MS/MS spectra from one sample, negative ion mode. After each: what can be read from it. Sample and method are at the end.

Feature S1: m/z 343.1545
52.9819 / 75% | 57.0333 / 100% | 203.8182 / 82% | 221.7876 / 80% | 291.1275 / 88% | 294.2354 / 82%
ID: Composition C20H23O5-; not identified further. A better scan would help confirm this. Much of the strong signal is not assigned to this ion.

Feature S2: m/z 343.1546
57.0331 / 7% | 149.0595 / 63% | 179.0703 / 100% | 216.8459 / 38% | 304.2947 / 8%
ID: Composition C20H23O5-; not identified further. A better scan would help confirm this.

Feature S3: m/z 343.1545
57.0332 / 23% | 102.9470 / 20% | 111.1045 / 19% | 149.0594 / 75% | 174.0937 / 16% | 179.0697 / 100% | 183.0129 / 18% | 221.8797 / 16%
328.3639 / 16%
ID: C20H23O5-; most likely C20H24O5 as [M-H]-. No structure assigned.

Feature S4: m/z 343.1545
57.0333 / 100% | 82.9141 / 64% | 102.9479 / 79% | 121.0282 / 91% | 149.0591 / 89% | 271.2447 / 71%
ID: Best ion formula, uncertain: C20H23O5-. Much of the strong signal is not assigned to this ion.

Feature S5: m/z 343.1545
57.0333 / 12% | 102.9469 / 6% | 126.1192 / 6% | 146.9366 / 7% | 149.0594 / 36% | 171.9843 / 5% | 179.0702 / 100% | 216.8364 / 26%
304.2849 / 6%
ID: C20H23O5-; most likely C20H24O5 as [M-H]-. No structure assigned.

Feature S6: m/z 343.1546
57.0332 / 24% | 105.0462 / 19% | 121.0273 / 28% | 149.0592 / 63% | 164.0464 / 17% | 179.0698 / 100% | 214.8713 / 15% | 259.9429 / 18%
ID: C20H23O5-; most likely C20H24O5 as [M-H]-. No structure assigned. Much of the strong signal is not assigned to this ion.

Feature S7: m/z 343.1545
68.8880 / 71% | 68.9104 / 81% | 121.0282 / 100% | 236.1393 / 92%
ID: Composition C20H23O5-; not identified further. A better scan would help confirm this. Much of the strong signal is not assigned to this ion.

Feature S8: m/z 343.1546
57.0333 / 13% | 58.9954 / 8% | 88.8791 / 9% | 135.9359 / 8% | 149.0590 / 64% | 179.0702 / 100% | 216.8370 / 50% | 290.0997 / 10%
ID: C20H23O5-; most likely C20H24O5 as [M-H]-. No structure assigned. Much of the strong signal is not assigned to this ion.

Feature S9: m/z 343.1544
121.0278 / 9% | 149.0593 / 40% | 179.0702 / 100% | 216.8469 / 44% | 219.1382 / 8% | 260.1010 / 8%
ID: Composition C20H23O5-; not identified further. A better scan would help confirm this.

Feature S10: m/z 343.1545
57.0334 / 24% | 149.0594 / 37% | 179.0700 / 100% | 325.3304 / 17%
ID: C20H23O5-; most likely C20H24O5 as [M-H]-. No structure assigned.

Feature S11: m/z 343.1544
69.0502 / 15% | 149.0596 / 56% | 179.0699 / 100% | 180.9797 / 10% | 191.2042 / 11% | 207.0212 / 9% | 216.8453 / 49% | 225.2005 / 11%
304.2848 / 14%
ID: Composition C20H23O5-; not identified further. A better scan would help confirm this.

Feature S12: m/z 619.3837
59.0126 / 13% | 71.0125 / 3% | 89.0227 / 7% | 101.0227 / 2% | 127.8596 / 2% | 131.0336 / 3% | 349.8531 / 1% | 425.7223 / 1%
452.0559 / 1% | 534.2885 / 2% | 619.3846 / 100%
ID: C35H55O9-; most likely C35H56O9 as [M-H]-. No structure assigned.

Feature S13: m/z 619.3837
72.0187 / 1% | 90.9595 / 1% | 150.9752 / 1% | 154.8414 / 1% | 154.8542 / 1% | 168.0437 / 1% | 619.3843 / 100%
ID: Composition C35H55O9-; not identified further. A better scan would help confirm this.

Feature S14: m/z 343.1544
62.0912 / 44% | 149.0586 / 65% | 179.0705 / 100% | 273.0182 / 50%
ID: Composition C20H23O5-; not identified further. Much of the strong signal is not assigned to this ion.

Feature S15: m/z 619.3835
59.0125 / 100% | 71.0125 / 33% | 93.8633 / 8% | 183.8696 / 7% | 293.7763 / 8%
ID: Composition C35H55O9-; not identified further. A better scan would help confirm this.

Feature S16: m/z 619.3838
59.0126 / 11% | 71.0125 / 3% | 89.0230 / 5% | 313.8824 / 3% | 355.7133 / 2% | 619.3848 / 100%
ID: Composition C35H55O9-; not identified further.

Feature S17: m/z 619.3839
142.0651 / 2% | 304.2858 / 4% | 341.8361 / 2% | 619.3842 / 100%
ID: Composition C35H55O9-; not identified further. Another ion of the same compound would help confirm this.

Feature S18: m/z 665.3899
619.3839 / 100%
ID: Best ion formula, uncertain: C36H57O11-.
Annotated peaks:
- 619.3839 = C35H55O9- (CH2O2 lost)

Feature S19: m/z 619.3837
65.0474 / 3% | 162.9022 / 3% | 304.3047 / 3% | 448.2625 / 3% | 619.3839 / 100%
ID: Composition C35H55O9-; not identified further. A better scan would help confirm this.

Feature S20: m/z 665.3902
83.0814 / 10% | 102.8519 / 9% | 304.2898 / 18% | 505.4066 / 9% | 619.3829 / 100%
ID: Best ion formula, uncertain: C36H57O11-.

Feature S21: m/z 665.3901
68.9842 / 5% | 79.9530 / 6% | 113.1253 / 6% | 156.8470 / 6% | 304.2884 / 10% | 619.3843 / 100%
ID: Best ion formula, uncertain: C36H57O11-.
Annotated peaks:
- 619.3843 = C35H55O9- (CH2O2 lost)

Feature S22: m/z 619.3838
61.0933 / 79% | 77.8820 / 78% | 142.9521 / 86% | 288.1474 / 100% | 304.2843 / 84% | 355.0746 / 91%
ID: Composition C35H55O9-; not identified further. A better scan would help confirm this. Much of the strong signal is not assigned to this ion.
